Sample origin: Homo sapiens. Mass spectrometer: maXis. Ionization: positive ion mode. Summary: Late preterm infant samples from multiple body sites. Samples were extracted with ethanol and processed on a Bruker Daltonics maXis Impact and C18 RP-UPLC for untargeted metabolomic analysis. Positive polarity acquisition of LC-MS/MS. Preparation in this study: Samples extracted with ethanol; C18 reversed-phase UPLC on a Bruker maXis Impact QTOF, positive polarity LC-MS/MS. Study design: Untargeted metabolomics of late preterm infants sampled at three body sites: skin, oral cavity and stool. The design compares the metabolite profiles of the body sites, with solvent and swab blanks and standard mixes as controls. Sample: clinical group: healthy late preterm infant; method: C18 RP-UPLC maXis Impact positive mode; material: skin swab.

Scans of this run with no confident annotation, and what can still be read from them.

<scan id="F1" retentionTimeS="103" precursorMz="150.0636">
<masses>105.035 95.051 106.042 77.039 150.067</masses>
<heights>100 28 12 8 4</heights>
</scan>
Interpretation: Composition C9H9O2+; not identified further. What was isolated is the M+1 isotope of that ion. Confidence 0.97.

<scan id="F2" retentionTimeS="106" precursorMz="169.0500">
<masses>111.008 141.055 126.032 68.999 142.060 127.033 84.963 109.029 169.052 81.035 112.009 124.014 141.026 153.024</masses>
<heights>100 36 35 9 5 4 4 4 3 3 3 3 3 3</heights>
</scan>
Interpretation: [M+H]+ of C8H8O4; best candidate, uncertain: 2,6-Dimethoxyquinone, COC1=CC(=O)C=C(OC)C1=O. Class: Organooxygen compounds. Confidence 0.60.
Peak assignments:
- 68.999 = C3HO2+
- 109.029 = C6H5O2+ (loss of C2H4O2)
- 111.008 = C5H3O3+ (loss of C3H6O)
- 141.055 = C7H9O3+ (loss of CO)
Chance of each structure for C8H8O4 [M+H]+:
- 2,6-Dimethoxyquinone, COC1=CC(=O)C=C(OC)C1=O 0.60
- 2,5-Dimethoxy-1,4-benzoquinone, COC1=CC(=O)C(OC)=CC1=O 0.14
- 4,5-dimethoxycyclohexa-3,5-diene-1,2-dione, COC1=CC(=O)C(=O)C=C1OC 0.05
- 3,5-dimethoxycyclohexa-3,5-diene-1,2-dione, COC1=CC(=O)C(=O)C(OC)=C1 0.04
- other 0.17

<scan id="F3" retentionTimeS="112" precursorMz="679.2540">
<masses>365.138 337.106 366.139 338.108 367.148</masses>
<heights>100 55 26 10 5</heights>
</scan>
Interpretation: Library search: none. Tentative formulas, best first: C40H39O10+, score 0.19.

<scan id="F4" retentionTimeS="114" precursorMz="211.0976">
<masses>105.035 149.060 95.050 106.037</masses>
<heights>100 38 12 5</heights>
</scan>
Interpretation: [M+H]+ of C11H14O4, probably 2-(2-Hydroxyethoxy)ethyl benzoate, O=C(OCCOCCO)c1ccccc1. Class: Benzene and substituted derivatives. Confidence 0.75.
Peak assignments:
- 95.050 = C6H7O+
- 105.035 = C7H5O+ benzoyl
- 149.060 = C9H9O2+ (piece *CCOC(=O)c1ccccc1)
Chance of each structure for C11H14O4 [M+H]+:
- 2-(2-Hydroxyethoxy)ethyl benzoate, O=C(OCCOCCO)c1ccccc1 0.75
- other 0.25

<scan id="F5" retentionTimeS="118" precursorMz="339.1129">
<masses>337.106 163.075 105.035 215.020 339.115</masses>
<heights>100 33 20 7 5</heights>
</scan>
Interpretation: [M+Na]+ of C18H18O5; best candidate, uncertain: Diethylene glycol dibenzoate, O=C(OCCOCCOC(=O)c1ccccc1)c1ccccc1. What was isolated is the M+2 isotope of that ion. Confidence 0.59.

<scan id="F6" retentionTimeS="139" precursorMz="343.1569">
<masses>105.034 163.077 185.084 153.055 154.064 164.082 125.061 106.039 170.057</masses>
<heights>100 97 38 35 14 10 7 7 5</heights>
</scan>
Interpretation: Likely Di(propylene glycol) dibenzoate, CC(COCC(C)OC(=O)c1ccccc1)OC(=O)c1ccccc1 or a close isomer (C20H22O5, [M+H]+). Confidence 0.74.
Peak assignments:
- 105.034 = C7H5O+
- 125.061 = C7H9O2+
- 153.055 = C8H9O3+
- 163.077 = C10H11O2+
Chance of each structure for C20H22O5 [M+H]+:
- Di(propylene glycol) dibenzoate, CC(COCC(C)OC(=O)c1ccccc1)OC(=O)c1ccccc1 0.41
- 2-(2-benzoyloxypropoxy)propyl benzoate, CC(COC(=O)c1ccccc1)OCC(C)OC(=O)c1ccccc1 0.19
- 3-(3-benzoyloxypropoxy)propyl benzoate, O=C(OCCCOCCCOC(=O)c1ccccc1)c1ccccc1 0.09
- 2-(1-benzoyloxypropan-2-yloxy)propyl benzoate, CC(COC(=O)c1ccccc1)OC(C)COC(=O)c1ccccc1 0.07
- other 0.24

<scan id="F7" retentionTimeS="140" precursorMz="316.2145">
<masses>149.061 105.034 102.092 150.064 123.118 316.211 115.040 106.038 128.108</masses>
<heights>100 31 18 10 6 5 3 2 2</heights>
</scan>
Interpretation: Likely formula C16H29NO5 ([M+H]+, ion C16H30NO5+). A better scan would help confirm this. Confidence 0.79.
Peak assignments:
- 102.092 = C5H12NO+
- 105.034 = C7H5O+
- 123.118 = C9H15+
- 149.061 = C9H9O2+
- 316.211 = C16H30NO5+ precursor
Chance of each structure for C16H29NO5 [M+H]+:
- COC(=O)CCC(=O)OCCN1C(C)(C)CC(O)CC1(C)C 0.09
- CC1(C)CC(OC(=O)CCCC(=O)O)CC(C)(C)N1CCO (in silico) 0.03
- other 0.88

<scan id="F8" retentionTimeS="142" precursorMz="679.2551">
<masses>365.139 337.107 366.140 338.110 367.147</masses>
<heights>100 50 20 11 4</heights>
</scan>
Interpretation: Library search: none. Tentative formulas, best first: C40H39O10+, score 0.14.

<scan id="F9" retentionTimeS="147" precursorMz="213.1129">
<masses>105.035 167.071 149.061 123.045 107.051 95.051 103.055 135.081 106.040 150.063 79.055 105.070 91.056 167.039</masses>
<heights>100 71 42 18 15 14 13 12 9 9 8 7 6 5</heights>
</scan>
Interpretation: Likely formula C11H16O4 ([M+H]+, ion C11H17O4+). A better scan would help confirm this. Confidence 0.79.
Peak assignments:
- 79.055 = C6H7+
- 91.056 = C7H7+
- 95.051 = C6H7O+
- 103.055 = C8H7+
- 105.035 = C7H5O+
- 105.070 = C8H9+
- 107.051 = C7H7O+
- 123.045 = C7H7O2+ (loss of C4H10O2)
- 135.081 = C9H11O+ (loss of C2H6O3)
- 149.061 = C9H9O2+ (loss of C2H8O2)
- 167.071 = C9H11O3+ (loss of C2H6O)
Chance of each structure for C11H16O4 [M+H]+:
- 4-(3-hydroxypropyl)-2,6-dimethoxyphenol, COc1cc(CCCO)cc(OC)c1O 0.10
- 2-[2-hydroxyethoxy(phenyl)methoxy]ethanol, OCCOC(OCCO)c1ccccc1 0.03
- other 0.87

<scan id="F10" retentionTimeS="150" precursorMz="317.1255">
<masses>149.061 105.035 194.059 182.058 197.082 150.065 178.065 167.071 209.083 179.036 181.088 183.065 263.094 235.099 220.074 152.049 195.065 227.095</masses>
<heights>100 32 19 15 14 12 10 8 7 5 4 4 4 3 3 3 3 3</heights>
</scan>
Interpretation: Likely formula C14H20O8 ([M+H]+, ion C14H21O8+). A better scan would help confirm this. Confidence 0.76.
Peak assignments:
- 105.035 = C7H5O+
- 149.061 = C9H9O2+
- 167.071 = C9H11O3+
- 181.088 = C10H13O3+
- 183.065 = C9H11O4+
- 197.082 = C10H13O4+
- 209.083 = C11H13O4+

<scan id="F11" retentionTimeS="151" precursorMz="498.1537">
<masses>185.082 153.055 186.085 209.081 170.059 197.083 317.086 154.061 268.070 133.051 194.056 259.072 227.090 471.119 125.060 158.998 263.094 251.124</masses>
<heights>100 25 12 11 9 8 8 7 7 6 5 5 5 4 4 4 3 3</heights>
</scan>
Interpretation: Tentative composition C19H29N3NaO9S+. This ion alone may not settle the call. Confidence 0.59.
Peak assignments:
- 133.051 = C5H9O4+
- 153.055 = C8H9O3+
- 185.082 = C9H13O4+

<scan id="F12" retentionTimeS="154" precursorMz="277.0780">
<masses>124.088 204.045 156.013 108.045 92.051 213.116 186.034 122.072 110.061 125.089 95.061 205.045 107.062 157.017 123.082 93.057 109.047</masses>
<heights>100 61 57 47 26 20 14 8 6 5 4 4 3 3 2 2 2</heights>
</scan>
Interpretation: Likely formula C12H12N4O2S ([M+H]+, ion C12H13N4O2S+). Class: Benzene and substituted derivatives. Confidence 0.86.
Peak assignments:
- 92.051 = C6H6N+
- 108.045 = C6H6NO+
- 110.061 = C6H8NO+
- 122.072 = C6H8N3+
- 124.088 = C6H10N3+
- 156.013 = C6H6NO2S+
- 186.034 = C6H8N3O2S+ (loss of C6H5N)
- 213.116 = C12H13N4+ (loss of O2S)

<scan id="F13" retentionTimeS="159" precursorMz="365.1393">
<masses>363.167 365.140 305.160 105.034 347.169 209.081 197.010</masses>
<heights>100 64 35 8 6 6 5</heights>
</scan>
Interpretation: Tentative composition C20H22NaO5+. This ion alone may not settle the call. Much of the strong signal is not assigned to this ion.

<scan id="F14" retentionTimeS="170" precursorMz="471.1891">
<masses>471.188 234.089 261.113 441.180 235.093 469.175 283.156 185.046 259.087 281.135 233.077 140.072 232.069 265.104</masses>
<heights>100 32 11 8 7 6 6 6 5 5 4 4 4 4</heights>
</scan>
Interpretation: Likely formula C20H32O11 ([M+Na]+, ion C20H32NaO11+). A better scan would help confirm this. Confidence 0.82.
Peak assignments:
- 185.046 = C8H9O5+
- 233.077 = C11H14NaO4+
- 261.113 = C13H18NaO4+
- 281.135 = C13H22NaO5+
- 283.156 = C15H23O5+
- 471.188 = C20H32NaO11+ precursor
Chance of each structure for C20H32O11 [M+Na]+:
- COc1cc(OC(CO)COC2OC(CO)C(O)C(O)C2O)c(OC)cc1CCCO 0.23
- COc1cc(CCCO)cc(OC)c1OC(CO)COC1OC(CO)C(O)C(O)C1O (in silico) 0.10
- other 0.67

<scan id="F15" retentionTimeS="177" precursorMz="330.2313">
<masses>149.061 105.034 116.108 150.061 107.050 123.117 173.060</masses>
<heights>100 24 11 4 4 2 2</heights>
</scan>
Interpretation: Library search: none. Tentative formulas, best first: C16H33N3O2P+, score 0.29; C17H32NO5+, score 0.11.

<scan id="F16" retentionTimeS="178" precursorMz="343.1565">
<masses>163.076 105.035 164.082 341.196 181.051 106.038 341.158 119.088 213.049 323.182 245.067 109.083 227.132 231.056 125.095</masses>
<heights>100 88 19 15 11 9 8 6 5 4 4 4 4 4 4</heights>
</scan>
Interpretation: [M+H]+ of C20H22O5; best candidate, uncertain: Di(propylene glycol) dibenzoate, CC(COCC(C)OC(=O)c1ccccc1)OC(=O)c1ccccc1. Class: Benzene and substituted derivatives. Confidence 0.59.
Peak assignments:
- 105.035 = C7H5O+
- 163.076 = C10H11O2+
- 181.051 = C9H9O4+
Chance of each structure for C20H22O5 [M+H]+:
- Di(propylene glycol) dibenzoate, CC(COCC(C)OC(=O)c1ccccc1)OC(=O)c1ccccc1 0.59
- 2-(2-benzoyloxypropoxy)propyl benzoate, CC(COC(=O)c1ccccc1)OCC(C)OC(=O)c1ccccc1 0.11
- 3-(3-benzoyloxypropoxy)propyl benzoate, O=C(OCCCOCCCOC(=O)c1ccccc1)c1ccccc1 0.10
- 2-(1-benzoyloxypropan-2-yloxy)propyl benzoate, CC(COC(=O)c1ccccc1)OC(C)COC(=O)c1ccccc1 0.09
- other 0.11

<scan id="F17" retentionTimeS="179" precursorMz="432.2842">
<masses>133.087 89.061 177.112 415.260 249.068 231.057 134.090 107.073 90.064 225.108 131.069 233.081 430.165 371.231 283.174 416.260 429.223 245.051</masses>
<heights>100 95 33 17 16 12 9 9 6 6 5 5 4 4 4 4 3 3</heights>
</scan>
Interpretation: [M+NH4]+ of C18H38O10, probably Nonaethylene glycol, OCCOCCOCCOCCOCCOCCOCCOCCOCCO. Class: Organooxygen compounds. Confidence 0.85.
Peak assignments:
- 89.061 = C4H9O2+ (piece *CCOCCO)
- 131.069 = C6H11O3+
- 133.087 = C6H13O3+ (piece *CCOCCOCCO)
- 177.112 = C8H17O4+ (piece *CCOCCOCCOCCO)
- 283.174 = C12H27O7+ (piece *OCCOCCOCCOCCOCCOCCO)
- 371.231 = C16H35O9+ (piece *OCCOCCOCCOCCOCCOCCOCCOCCO)
Chance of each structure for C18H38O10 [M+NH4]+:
- Nonaethylene glycol, OCCOCCOCCOCCOCCOCCOCCOCCOCCO 0.85
- other 0.15

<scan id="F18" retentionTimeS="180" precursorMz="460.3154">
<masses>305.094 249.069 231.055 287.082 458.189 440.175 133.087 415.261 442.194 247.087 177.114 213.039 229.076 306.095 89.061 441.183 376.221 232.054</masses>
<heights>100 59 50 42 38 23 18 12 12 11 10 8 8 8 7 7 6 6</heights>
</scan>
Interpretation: Tentative composition C20H46NO10+. A better scan would help confirm this. Much of the strong signal is not assigned to this ion.

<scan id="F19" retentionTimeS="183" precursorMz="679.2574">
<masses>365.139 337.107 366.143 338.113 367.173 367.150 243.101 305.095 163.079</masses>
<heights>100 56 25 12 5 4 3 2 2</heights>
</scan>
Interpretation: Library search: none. Tentative formulas, best first: C33H43O15+, score 0.35.

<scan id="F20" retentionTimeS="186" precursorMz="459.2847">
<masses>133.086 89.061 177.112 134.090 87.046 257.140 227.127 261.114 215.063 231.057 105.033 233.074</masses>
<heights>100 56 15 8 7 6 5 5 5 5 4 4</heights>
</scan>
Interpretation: [M+H]+ of C20H42O11, probably decaethylene glycol, OCCOCCOCCOCCOCCOCCOCCOCCOCCOCCO. Class: Organooxygen compounds. Confidence 0.85.
Peak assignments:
- 89.061 = C4H9O2+ (piece *CCOCCO)
- 105.033 = C7H5O+
- 133.086 = C6H13O3+ (piece *CCOCCOCCO)
- 177.112 = C8H17O4+ (piece *CCOCCOCCOCCO)
- 227.127 = C12H19O4+
Chance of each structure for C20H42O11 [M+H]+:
- decaethylene glycol, OCCOCCOCCOCCOCCOCCOCCOCCOCCOCCO 0.85
- other 0.15

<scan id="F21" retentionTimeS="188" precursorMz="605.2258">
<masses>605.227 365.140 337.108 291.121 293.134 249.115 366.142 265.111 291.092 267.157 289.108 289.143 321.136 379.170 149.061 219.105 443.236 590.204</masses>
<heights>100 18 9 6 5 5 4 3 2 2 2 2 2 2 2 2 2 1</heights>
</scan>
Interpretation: Tentative composition C28H38NaO13+. Confidence 0.51.
Peak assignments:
- 149.061 = C9H9O2+
- 249.115 = C14H17O4+
- 291.092 = C8H19O11+
- 321.136 = C17H21O6+
- 605.227 = C28H38NaO13+ precursor
Chance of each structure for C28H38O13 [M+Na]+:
- Lyoniresinol 9'-glucoside, COc1cc(C2c3c(cc(OC)c(O)c3OC)CC(CO)C2COC2OC(CO)C(O)C(O)C2O)cc(OC)c1O 0.20
- other 0.80

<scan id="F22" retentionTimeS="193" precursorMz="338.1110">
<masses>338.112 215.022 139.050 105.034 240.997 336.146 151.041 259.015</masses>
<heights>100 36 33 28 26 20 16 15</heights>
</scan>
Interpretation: Tentative composition C18H18NaO5+. What was isolated is the M+1 isotope of that ion.

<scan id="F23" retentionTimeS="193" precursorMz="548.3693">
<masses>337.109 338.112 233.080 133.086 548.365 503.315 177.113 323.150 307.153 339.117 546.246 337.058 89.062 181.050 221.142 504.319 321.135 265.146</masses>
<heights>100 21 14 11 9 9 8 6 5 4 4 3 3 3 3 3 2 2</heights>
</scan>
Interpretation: Tentative composition C24H54NO12+. A better scan would help confirm this. Much of the strong signal is not assigned to this ion.

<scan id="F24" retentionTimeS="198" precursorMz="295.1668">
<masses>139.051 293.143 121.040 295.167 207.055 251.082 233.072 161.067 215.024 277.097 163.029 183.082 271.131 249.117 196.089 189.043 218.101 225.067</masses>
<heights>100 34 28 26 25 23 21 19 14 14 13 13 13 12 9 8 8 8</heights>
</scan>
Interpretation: Likely formula C15H22N2O4 ([M+H]+, ion C15H23N2O4+). A better scan would help confirm this. Confidence 0.80.
Peak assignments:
- 121.040 = C6H5N2O+
- 139.051 = C6H7N2O2+
- 183.082 = C13H11O+
- 295.167 = C15H23N2O4+ precursor

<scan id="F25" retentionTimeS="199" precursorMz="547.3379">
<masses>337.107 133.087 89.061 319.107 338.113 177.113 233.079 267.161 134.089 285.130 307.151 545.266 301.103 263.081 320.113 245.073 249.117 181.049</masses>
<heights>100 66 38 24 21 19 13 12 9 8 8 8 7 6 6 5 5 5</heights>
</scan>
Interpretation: Composition C24H51O13+; not identified further. Class: Organooxygen compounds. Confidence 0.94.
Peak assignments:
- 89.061 = C4H9O2+
- 133.087 = C6H13O3+
- 177.113 = C8H17O4+
- 181.049 = C9H9O4+
- 233.079 = C13H13O4+
- 267.161 = C15H23O4+
